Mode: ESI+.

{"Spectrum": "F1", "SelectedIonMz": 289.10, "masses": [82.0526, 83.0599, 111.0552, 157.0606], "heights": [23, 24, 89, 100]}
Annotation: By mass alone: 111.0552 C5H7N2O+, 83.0599 C4H7N2+. Retention 10.9 min.

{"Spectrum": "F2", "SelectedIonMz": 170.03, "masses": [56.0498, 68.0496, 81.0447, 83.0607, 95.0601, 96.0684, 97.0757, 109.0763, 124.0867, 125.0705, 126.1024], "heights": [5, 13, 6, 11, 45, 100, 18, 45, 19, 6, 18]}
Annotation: Not annotated. Retention 10.9 min.

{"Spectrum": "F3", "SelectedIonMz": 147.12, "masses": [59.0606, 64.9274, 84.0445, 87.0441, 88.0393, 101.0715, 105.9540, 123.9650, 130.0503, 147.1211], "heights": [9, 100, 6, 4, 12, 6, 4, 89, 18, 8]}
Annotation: No confident match or formula. Retention 11.0 min.

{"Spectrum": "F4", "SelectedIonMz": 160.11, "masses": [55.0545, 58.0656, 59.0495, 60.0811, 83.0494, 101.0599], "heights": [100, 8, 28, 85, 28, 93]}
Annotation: By mass alone: 101.0599 C5H9O2+, 83.0494 C5H7O+, 60.0811 C3H10N+, 59.0495 C3H7O+, 58.0656 C3H8N+, 55.0545 C4H7+. Retention 11.0 min.

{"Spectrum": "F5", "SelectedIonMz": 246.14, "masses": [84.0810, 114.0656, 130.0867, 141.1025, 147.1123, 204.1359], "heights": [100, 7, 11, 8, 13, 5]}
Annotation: By mass alone: 147.1123 C6H15N2O2+, 141.1025 C7H13N2O+. Retention 11.0 min.

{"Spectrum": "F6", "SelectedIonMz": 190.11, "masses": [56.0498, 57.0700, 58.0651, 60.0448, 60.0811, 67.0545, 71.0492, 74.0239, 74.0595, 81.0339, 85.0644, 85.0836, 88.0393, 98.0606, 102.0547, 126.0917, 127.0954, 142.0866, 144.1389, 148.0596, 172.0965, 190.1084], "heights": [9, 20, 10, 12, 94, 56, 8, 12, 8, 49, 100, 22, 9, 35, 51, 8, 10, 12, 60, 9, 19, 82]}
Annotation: By mass alone: 126.0917 C7H12NO+, 67.0545 C5H7+, 60.0811 C3H10N+, 58.0651 C3H8N+, 57.0700 C4H9+, 56.0498 C3H6N+. Retention 11.0 min.

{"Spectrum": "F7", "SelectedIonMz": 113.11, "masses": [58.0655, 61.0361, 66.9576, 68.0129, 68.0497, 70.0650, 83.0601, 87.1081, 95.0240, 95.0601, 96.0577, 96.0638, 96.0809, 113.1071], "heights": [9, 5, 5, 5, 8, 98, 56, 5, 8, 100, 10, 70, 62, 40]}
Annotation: No confident match or formula. Retention 11.0 min.

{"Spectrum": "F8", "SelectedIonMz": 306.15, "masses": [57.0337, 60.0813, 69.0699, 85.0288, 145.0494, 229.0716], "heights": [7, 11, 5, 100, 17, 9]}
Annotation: By mass alone: 145.0494 C6H9O4+, 85.0288 C4H5O2+, 60.0813 C3H10N+, 57.0337 C3H5O+. Retention 11.0 min.

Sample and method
Sample origin: Homo sapiens
Acquired on: Q Exactive
Study design: Spot urine samples from patients in a resistant hypertension study were profiled by LC-MS/MS to validate screening for antihypertensive drugs and to annotate endogenous molecular families. The samples are observational with no intervention group; a pooled sample is also included.
Clinical group: resistant hypertension patients
Method: pHILIC, Q Exactive, positive mode MS/MS
Material: urine
Smoking: NonSmoker
Extract: chloroform/methanol/water (1:3:1)
Dataset: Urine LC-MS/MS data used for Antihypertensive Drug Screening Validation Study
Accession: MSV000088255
